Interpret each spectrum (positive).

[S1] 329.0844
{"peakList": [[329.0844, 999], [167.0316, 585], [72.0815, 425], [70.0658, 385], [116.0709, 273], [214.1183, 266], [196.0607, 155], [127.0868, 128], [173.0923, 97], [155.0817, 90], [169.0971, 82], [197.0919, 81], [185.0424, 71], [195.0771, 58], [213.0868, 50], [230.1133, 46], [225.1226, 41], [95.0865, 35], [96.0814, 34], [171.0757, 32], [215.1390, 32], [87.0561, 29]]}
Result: Neutral losses: C6H10O5 to 167.0316. By mass alone: 173.0923 C7H13N2O3+, 155.0817 C7H11N2O2+, 127.0868 C6H11N2O+, 116.0709 C5H10NO2+, 96.0814 C6H10N+. Retention time: 2.8 min.

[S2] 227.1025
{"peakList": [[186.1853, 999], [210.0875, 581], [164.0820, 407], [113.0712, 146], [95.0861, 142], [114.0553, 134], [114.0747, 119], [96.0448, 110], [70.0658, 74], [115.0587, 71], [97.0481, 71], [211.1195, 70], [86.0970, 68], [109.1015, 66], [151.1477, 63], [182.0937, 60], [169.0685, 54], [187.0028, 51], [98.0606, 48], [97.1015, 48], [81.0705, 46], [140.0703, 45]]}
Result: The ion is C10H15N2O4+. This scan alone may not settle the call. Some main peaks are unassigned, so the spectrum may be mixed. Retention time: 3.0 min.

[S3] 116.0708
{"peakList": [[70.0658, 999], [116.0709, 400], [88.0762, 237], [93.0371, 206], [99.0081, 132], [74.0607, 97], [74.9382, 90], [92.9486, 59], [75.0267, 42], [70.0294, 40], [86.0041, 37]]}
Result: Likely Proline, O=C(O)C1CCCN1 (C5H9NO2, [M+H]+). This scan alone may not settle the call. Estimated probability 0.75. Retention time: 2.8 min.
Fragment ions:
70.0658 C4H8N+ pyrrolinium (proline/pyrrolidine immonium)
74.0607 C3H8NO+ (loss of C2H2O)
88.0762 C4H10NO+ (loss of CO)
116.0709 C5H10NO2+ (precursor)
Candidates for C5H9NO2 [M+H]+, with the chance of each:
Proline, O=C(O)C1CCCN1 (0.75)
none of these (0.25)

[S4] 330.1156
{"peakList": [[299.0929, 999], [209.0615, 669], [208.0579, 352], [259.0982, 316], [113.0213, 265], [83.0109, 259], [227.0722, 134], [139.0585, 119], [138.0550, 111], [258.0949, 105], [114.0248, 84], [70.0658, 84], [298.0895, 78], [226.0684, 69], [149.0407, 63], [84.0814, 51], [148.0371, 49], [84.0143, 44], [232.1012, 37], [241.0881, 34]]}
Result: C12H21NNaO8+; most likely C12H21NO8 as [M+Na]+. No structure assigned. Retention time: 2.9 min.

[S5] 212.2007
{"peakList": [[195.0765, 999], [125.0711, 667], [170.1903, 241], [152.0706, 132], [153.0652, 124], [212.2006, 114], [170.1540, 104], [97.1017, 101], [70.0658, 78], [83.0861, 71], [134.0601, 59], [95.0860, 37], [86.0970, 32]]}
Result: C13H26NO+; most likely C13H25NO as [M+H]+. No structure assigned. Some main peaks are unassigned, so the spectrum may be mixed. Retention time: 2.8 min.

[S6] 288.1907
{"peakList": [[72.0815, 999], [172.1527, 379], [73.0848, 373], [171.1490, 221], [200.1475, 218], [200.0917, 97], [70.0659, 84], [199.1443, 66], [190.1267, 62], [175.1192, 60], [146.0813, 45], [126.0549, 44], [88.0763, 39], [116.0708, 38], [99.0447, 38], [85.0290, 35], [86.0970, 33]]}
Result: Ion formula probably C13H26N3O4+. This scan alone may not settle the call. Estimated probability 0.71. Retention time: 2.8 min.
Fragment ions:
70.0659 C4H8N+
72.0815 C4H10N+
126.0549 C6H8NO2+ (loss of C7H18N2O2)
146.0813 C6H12NO3+ (loss of C7H14N2O)
171.1490 C9H19N2O+ (loss of C4H7NO3)
199.1443 C10H19N2O2+ (loss of C3H7NO2)
200.0917 C9H14NO4+ (loss of C4H12N2)

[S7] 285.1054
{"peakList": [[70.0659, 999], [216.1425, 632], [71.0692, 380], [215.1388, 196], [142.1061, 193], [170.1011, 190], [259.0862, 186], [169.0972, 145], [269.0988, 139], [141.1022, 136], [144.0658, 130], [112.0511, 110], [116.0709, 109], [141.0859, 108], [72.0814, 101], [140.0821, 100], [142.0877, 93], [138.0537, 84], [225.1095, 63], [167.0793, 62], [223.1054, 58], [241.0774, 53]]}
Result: The ion is C10H18N2NaO6+. This scan alone may not settle the call. Retention time: 3.0 min.

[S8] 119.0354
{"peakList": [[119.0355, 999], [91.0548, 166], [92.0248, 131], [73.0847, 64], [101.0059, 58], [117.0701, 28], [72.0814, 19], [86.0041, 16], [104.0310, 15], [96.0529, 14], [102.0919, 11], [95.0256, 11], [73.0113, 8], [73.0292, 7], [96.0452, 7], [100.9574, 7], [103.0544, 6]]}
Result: Ion formula probably C5H3N4+. This ion alone may not settle the call. Retention time: 2.9 min.

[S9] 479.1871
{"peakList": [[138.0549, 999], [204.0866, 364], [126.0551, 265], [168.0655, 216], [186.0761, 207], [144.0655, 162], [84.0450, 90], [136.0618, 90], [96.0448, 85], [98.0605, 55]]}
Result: [M+H-H2O]+ of C19H32N2O13; probably (NAG)(NAM)-None, CC(=O)NC1C(OC2C(CO)OC(O)C(NC(C)=O)C2OC(C)C(=O)O)OC(CO)C(O)C1O or a near isomer. Class: Organooxygen compounds. Estimated probability 0.82. Retention time: 2.7 min.
Fragment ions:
84.0450 C4H6NO+
96.0448 C5H6NO+
98.0605 C5H8NO+
126.0551 C6H8NO2+
138.0549 C7H8NO2+
144.0655 C6H10NO3+
168.0655 C8H10NO3+
186.0761 C8H12NO4+
204.0866 C8H14NO5+
Candidates, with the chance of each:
(NAG)(NAM)-None, CC(=O)NC1C(OC2C(CO)OC(O)C(NC(C)=O)C2OC(C)C(=O)O)OC(CO)C(O)C1O as [M+H-H2O]+ (0.24)
(NAG)(anNAM)-None, CC(=O)NC1C(OC2C3COC(O3)C(NC(C)=O)C2OC(C)C(=O)O)OC(CO)C(O)C1O as [M+H]+ (0.07)
beta-MurNAc-(1->4)-GlcpNAc, CC(=O)NC1C(O)OC(CO)C(OC2OC(CO)C(O)C(OC(C)C(=O)O)C2NC(C)=O)C1O as [M+H-H2O]+ (0.07)
CC(=O)NC1C(OC(=O)C(C)OC2C(O)C(CO)OC(O)C2NC(C)=O)OC(CO)C(O)C1O as [M+H-H2O]+ (0.03)
none of these (0.59)

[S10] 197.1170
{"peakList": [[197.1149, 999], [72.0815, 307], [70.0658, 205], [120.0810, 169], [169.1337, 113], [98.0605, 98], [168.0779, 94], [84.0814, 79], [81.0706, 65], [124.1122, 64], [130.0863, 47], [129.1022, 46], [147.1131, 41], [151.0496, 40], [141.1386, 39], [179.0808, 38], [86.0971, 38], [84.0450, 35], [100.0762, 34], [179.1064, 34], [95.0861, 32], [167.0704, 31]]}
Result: Neutral losses: H2O to 179.1064. By mass alone: 130.0863 C6H12NO2+, 129.1022 C6H13N2O+, 124.1122 C8H14N+, 120.0810 C8H10N+, 95.0861 C7H11+. Retention time: 2.9 min.

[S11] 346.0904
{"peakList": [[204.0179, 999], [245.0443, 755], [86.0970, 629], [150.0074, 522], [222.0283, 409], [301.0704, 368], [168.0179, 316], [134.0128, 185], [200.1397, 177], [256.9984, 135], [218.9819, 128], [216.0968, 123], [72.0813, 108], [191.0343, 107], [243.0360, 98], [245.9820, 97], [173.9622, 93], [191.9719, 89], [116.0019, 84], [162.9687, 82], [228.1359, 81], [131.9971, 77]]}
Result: Neutral losses: CH3NO to 301.0704. By mass alone: 86.0970 C5H12N+, 72.0813 C4H10N+. Retention time: 3.0 min.

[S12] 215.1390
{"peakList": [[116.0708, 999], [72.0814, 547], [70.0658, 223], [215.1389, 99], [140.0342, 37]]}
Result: [M+H]+ of C10H18N2O3; probably Valylproline, CC(C)C(N)C(=O)N1CCCC1C(=O)O or a near isomer. Class: Carboxylic acids and derivatives. Estimated probability 0.77. Retention time: 2.7 min.
Fragment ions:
70.0658 C4H8N+ (loss of C6H11NO3)
72.0814 C4H10N+ (loss of C6H9NO3)
116.0708 C5H10NO2+ (loss of C5H9NO)
215.1389 C10H19N2O3+ (precursor)
Candidates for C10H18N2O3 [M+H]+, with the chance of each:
Valylproline, CC(C)C(N)C(=O)N1CCCC1C(=O)O (0.77)
none of these (0.23)

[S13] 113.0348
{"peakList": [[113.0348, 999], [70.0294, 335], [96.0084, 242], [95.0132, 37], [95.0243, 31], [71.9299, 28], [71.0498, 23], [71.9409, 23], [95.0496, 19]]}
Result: Likely Uracil, O=c1cc[nH]c(=O)[nH]1 (C4H4N2O2, [M+H]+). Class: Diazines. Estimated probability 0.79. Retention time: 2.8 min.
Fragment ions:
70.0294 C3H4NO+ (loss of HNCO)
95.0243 C4H3N2O+ (loss of H2O)
96.0084 C4H2NO2+ (loss of NH3)
113.0348 C4H5N2O2+ (precursor)
Candidates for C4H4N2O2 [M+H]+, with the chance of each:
Uracil, O=c1cc[nH]c(=O)[nH]1 (0.79)
none of these (0.21)

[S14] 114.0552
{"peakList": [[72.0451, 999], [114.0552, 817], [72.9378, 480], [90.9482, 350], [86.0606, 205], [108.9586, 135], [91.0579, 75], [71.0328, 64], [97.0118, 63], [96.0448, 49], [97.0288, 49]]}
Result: C5H8NO2+; most likely C5H7NO2 as [M+H]+. No structure assigned. This scan alone may not settle the call. Estimated probability 0.81. Retention time: 2.8 min.
Fragment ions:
72.0451 C3H6NO+ (loss of C2H2O)
86.0606 C4H8NO+ (loss of CO)
96.0448 C5H6NO+ (loss of H2O)
97.0288 C5H5O2+ (loss of NH3)
114.0552 C5H8NO2+ (precursor)

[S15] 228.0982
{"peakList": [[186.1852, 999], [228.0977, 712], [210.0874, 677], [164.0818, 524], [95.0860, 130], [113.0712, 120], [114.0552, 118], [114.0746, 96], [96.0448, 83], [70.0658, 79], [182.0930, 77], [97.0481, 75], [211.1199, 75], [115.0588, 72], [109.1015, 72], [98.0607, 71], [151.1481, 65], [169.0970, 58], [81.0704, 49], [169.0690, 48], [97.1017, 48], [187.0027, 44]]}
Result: C9H14N3O4+; most likely C9H13N3O4 as [M+H]+. No structure assigned. This scan alone may not settle the call. Estimated probability 0.72. Retention time: 2.9 min.
Fragment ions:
70.0658 C4H8N+ (loss of C5H6N2O4)
81.0704 C6H9+ (loss of C3H5N3O4)
95.0860 C7H11+ (loss of C2H3N3O4)
96.0448 C5H6NO+ (loss of C4H8N2O3)
97.1017 C7H13+ (loss of C2HN3O4)
98.0607 C5H8NO+ (loss of C4H6N2O3)
109.1015 C8H13+ (loss of CHN3O4)
113.0712 C5H9N2O+ (loss of C4H5NO3)
114.0552 C5H8NO2+ (loss of C4H6N2O2)
164.0818 C8H10N3O+ (loss of CH2O2 + H2O)
169.0970 C8H13N2O2+ (loss of CHNO2)
182.0930 C8H12N3O2+ (loss of CH2O2)
210.0874 C9H12N3O3+ (loss of H2O)
228.0977 C9H14N3O4+ (precursor)

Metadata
Organism: Streptomyces scabies
Mass spectrometer: Q Exactive
Sample: genotype: knockout; medium: OBA; extract: methanol
Dataset: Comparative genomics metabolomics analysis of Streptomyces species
